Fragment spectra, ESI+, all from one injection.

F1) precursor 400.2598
144.0812,1.000 = C10H10N+
229.0638,0.326
130.0633,0.324
167.0716,0.264
383.2319,0.251 = C23H31N2O3+ (loss of NH3)
188.0706,0.234 = C11H10NO2+
327.2410,0.220
180.0799,0.198
143.0733,0.142 = C10H9N+•
310.2189,0.138
86.0957,0.130 = C5H12N+
170.0613,0.128
240.1128,0.116 = C14H14N3O+
158.0941,0.107
168.0801,0.106 = C12H10N+
70.0646,0.102 = C4H8N+
183.0670,0.097
337.2278,0.097 = C22H29N2O+ (loss of CH5NO2)
365.2210,0.097
82.0644,0.090 = C5H8N+
320.1974,0.089 = C17H26N3O3+ (loss of C6H8)
292.2117,0.087
212.0389,0.085
91.0522,0.080
136.1118,0.077 = C9H14N+
181.0869,0.073 = C10H13O3+
237.1924,0.073
131.0746,0.072
145.0853,0.072
328.2460,0.072
355.2385,0.072 = C22H31N2O2+ (loss of CH3NO)
70.0281,0.070 = C3H4NO+
216.1176,0.070
169.0886,0.068
196.1181,0.067
271.1997,0.067
What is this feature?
Ion formula probably C23H34N3O3+. Elutes at 646 s.

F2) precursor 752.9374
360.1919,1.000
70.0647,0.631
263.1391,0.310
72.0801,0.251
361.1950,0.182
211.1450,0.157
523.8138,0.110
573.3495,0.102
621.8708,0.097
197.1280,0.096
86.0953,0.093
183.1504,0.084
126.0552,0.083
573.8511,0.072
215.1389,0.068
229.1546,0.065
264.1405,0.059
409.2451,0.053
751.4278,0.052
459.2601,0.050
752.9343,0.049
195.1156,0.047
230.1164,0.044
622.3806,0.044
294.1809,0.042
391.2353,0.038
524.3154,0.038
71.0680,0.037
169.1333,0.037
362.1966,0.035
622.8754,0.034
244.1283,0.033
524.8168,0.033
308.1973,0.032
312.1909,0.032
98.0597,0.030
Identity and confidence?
Low-mass fragments fit 126.0552 C6H8NO2+, 70.0647 C4H8N+. Commonly read as 70.0647 (proline immonium), though other structures fit. Elutes at 646 s.

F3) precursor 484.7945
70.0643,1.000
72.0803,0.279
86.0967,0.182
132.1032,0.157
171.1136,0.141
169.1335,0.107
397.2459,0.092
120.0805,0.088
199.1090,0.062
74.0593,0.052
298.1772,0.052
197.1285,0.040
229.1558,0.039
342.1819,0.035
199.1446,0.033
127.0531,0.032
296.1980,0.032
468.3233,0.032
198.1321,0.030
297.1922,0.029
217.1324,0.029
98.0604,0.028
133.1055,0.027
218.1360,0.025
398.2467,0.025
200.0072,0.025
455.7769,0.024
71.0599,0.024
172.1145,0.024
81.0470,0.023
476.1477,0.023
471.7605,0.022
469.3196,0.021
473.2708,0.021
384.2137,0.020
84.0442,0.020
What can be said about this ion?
Low-mass fragments fit 169.1335 C9H17N2O+, 120.0805 C8H10N+, 86.0967 C5H12N+, 72.0803 C4H10N+. Commonly read as 86.0967 (leucine or isoleucine immonium), though other structures fit. Elutes at 646 s.

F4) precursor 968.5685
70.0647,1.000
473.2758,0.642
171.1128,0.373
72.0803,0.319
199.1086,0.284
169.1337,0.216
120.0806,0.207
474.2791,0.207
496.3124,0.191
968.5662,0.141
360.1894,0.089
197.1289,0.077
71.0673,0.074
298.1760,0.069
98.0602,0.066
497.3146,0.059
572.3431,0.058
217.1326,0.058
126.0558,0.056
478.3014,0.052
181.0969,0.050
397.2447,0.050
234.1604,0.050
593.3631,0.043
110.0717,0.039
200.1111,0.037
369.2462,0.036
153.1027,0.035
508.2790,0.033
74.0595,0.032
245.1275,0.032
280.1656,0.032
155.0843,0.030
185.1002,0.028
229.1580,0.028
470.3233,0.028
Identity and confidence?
Low-mass fragments fit 171.1128 C8H15N2O2+, 169.1337 C9H17N2O+, 120.0806 C8H10N+, 98.0602 C5H8NO+, 72.0803 C4H10N+, 70.0647 C4H8N+. Commonly read as 120.0806 (phenylalanine immonium), 70.0647 (proline immonium), though other structures fit. Elutes at 646 s.

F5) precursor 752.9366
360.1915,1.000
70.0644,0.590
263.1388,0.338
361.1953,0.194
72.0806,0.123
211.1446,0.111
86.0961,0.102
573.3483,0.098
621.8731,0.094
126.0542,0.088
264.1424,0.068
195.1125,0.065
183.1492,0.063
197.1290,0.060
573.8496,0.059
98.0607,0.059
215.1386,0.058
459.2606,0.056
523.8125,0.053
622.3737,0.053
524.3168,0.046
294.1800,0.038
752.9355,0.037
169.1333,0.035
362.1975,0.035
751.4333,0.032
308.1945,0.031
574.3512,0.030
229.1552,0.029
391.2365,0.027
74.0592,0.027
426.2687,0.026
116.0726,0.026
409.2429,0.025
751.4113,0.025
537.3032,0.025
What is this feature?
Low-mass fragments fit 98.0607 C5H8NO+, 86.0961 C5H12N+, 72.0806 C4H10N+. Elutes at 646 s.

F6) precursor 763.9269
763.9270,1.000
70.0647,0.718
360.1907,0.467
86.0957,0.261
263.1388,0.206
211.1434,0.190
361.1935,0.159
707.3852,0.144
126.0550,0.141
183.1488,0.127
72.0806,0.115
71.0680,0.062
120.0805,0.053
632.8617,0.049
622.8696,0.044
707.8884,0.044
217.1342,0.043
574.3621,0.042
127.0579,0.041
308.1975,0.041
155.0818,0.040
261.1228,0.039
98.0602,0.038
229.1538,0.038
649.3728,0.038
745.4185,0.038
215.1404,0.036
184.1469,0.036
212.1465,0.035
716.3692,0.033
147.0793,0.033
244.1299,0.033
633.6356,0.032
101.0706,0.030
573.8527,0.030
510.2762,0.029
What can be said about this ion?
Low-mass fragments fit 155.0818 C7H11N2O2+, 126.0550 C6H8NO2+, 120.0805 C8H10N+, 98.0602 C5H8NO+, 72.0806 C4H10N+, 70.0647 C4H8N+. Commonly read as 70.0647 (proline immonium), though other structures fit. Elutes at 646 s.

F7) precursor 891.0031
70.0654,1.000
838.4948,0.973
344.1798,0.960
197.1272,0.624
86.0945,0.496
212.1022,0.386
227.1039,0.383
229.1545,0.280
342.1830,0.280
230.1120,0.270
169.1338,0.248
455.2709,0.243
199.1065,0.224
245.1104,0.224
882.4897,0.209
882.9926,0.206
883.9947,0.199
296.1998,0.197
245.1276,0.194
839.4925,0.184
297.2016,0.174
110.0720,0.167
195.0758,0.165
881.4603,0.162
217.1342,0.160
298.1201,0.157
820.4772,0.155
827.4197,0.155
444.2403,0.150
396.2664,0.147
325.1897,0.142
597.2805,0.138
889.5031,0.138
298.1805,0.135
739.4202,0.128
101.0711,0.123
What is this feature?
Low-mass fragments fit 169.1338 C9H17N2O+, 101.0711 C4H9N2O+, 70.0654 C4H8N+. Commonly read as 70.0654 (proline immonium), though other structures fit. Elutes at 647 s.

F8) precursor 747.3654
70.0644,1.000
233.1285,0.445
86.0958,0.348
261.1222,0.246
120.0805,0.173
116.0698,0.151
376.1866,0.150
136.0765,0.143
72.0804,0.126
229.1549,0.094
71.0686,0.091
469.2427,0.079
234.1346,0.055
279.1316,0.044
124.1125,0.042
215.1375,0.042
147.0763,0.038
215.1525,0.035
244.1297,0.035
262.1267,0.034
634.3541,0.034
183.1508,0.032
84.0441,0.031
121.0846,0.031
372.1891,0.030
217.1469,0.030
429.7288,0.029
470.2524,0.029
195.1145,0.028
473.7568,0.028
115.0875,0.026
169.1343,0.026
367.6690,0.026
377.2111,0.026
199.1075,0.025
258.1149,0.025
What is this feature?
Low-mass fragments fit 120.0805 C8H10N+, 72.0804 C4H10N+. Commonly read as 120.0805 (phenylalanine immonium), though other structures fit. Elutes at 647 s.

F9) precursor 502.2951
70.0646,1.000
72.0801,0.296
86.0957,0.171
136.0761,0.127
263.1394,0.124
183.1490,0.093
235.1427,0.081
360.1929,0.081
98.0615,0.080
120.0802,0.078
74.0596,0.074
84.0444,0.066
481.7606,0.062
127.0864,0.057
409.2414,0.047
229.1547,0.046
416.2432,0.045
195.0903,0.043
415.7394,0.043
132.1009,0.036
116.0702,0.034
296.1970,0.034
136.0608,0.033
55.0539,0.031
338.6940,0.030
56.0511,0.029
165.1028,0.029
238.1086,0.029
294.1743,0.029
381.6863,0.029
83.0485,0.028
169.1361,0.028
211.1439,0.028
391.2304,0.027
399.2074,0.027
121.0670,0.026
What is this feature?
Low-mass fragments fit 136.0761 C8H10NO+, 127.0864 C6H11N2O+, 120.0802 C8H10N+, 84.0444 C4H6NO+, 74.0596 C3H8NO+, 70.0646 C4H8N+. Commonly read as 70.0646 (proline immonium), though other structures fit. Elutes at 647 s.

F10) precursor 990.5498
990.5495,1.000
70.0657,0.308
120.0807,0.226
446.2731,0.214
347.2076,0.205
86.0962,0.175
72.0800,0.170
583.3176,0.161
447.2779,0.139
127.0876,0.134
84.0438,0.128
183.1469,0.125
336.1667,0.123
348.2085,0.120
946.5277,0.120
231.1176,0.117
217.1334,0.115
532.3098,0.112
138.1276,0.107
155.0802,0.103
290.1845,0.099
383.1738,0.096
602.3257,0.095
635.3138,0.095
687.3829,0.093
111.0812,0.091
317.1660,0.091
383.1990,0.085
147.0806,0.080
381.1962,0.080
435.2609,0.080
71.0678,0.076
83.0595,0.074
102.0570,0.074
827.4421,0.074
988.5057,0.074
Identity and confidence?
Low-mass fragments fit 138.1276 C9H16N+, 120.0807 C8H10N+, 111.0812 C7H11O+, 86.0962 C5H12N+, 70.0657 C4H8N+. Commonly read as 120.0807 (phenylalanine immonium), 86.0962 (leucine or isoleucine immonium), 70.0657 (proline immonium), though other structures fit. Elutes at 647 s.

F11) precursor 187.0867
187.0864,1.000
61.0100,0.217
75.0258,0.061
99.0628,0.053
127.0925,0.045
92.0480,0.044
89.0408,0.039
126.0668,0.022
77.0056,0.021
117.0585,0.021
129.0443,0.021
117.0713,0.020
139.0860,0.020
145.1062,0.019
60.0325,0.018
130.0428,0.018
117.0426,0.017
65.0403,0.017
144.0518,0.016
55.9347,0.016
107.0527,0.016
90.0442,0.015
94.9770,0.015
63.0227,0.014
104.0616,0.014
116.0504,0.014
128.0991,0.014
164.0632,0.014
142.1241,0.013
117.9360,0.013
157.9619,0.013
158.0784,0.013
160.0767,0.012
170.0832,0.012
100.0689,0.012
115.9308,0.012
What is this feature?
Ion formula probably C11H11N2O+. Elutes at 647 s.

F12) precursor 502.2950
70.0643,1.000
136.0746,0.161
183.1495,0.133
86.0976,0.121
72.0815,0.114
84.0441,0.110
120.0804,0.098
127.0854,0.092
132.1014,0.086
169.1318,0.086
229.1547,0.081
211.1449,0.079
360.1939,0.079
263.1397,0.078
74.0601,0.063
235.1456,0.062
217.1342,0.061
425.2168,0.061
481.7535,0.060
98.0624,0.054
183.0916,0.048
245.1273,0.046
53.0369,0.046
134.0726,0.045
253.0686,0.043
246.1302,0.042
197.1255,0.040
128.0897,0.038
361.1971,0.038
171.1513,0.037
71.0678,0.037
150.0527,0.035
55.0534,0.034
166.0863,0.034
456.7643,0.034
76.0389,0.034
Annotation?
Low-mass fragments fit 120.0804 C8H10N+, 84.0441 C4H6NO+, 74.0601 C3H8NO+, 72.0815 C4H10N+. Elutes at 648 s.

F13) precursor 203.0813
185.0712,1.000 = C11H9N2O+ (loss of H2O)
203.0813,0.758 = C11H11N2O2+ (precursor)
186.0760,0.214
157.0720,0.160
167.0654,0.125
90.9490,0.109
77.0387,0.102 = C6H5+
75.0237,0.099
116.0508,0.094
72.0434,0.092
86.0967,0.092
161.0695,0.092
141.0507,0.089
104.0485,0.086
183.0508,0.084
140.0508,0.081
188.0687,0.079
103.0546,0.076 = C8H7+
105.0424,0.076
116.9698,0.074
150.0917,0.064
175.0922,0.053
185.1383,0.051
105.0339,0.041 = C7H5O+ (loss of C4H6N2O)
Which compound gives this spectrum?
C11H11N2O2+; most likely C11H10N2O2 as [M+H]+. No structure assigned. Elutes at 648 s.
Chance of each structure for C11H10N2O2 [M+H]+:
  Vasicinone, O=c1c2ccccc2nc2n1CCC2O, p=39%
  2-[[hydroxy(methyl)amino]methylidene]-8-quinolinone, CN(O)C=c1ccc2c(n1)C(=O)C=CC=2, p=4%
  something else, p=57%

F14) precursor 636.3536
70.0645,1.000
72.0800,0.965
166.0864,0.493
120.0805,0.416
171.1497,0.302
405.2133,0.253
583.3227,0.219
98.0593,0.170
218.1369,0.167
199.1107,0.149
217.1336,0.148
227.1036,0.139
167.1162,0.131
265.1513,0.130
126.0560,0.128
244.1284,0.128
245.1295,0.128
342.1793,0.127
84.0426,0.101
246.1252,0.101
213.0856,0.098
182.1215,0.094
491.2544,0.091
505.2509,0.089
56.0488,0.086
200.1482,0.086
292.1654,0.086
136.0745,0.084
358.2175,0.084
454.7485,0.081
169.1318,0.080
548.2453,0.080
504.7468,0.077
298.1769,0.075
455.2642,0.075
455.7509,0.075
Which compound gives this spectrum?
Low-mass fragments fit 171.1497 C9H19N2O+, 120.0805 C8H10N+, 70.0645 C4H8N+. Commonly read as 120.0805 (phenylalanine immonium), 70.0645 (proline immonium), though other structures fit. Elutes at 648 s.

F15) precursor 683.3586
70.0646,1.000 = C4H8N+
230.1141,0.965 = C9H16N3O4+
86.0960,0.490 = C5H12N+
72.0803,0.345 = C4H10N+
355.1849,0.092
133.0622,0.085
231.1139,0.083 = C13H15N2O2+
360.1938,0.075
226.1167,0.066
197.1278,0.061 = C10H17N2O2+
84.0444,0.059 = C4H6NO+
215.1381,0.058
327.1942,0.056
212.1050,0.049
263.1407,0.049
264.1426,0.049
213.0865,0.037
422.2968,0.037
120.0783,0.036
229.1546,0.036
174.1305,0.035
667.3551,0.035
211.1459,0.034
183.1477,0.034
185.1143,0.034
454.2487,0.032
583.3182,0.032
74.0867,0.030
98.0950,0.029
214.1056,0.028
69.9677,0.028
356.1938,0.028
636.3376,0.028
83.0614,0.027
115.0869,0.027
102.0569,0.027
Which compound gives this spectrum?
C31H51N6O11+; most likely C31H50N6O11 as [M+H]+. No structure assigned. Elutes at 648 s.

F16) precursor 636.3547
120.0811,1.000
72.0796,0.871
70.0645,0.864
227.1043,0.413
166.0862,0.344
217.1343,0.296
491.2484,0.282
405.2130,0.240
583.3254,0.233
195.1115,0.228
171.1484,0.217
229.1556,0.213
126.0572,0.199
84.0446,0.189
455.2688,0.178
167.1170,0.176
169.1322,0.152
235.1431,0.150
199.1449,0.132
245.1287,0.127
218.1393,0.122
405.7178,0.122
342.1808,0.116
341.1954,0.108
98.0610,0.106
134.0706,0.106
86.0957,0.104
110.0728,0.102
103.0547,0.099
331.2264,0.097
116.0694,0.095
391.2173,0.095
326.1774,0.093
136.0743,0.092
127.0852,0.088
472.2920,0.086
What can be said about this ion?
Low-mass fragments fit 120.0811 C8H10N+, 103.0547 C8H7+, 84.0446 C4H6NO+, 70.0645 C4H8N+. Commonly read as 120.0811 (phenylalanine immonium), 84.0446 (glutamate or glutamine fragment), 70.0645 (proline immonium), though other structures fit. Elutes at 649 s.

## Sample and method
Organism or sample type: Pseudomonas aeruginosa
Acquired on: timsTOF Pro
Study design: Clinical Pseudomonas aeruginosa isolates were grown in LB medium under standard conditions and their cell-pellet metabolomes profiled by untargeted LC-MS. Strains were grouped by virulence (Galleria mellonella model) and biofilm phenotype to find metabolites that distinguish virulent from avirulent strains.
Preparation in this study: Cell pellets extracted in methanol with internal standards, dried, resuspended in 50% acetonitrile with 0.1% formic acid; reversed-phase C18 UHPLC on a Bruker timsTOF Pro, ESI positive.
Medium: LB medium
Extract: methanol
Method: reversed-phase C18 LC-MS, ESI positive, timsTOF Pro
Material: bacterial cell pellet
Time: grown to OD600 about 2
Strain: isolate ESP046
Data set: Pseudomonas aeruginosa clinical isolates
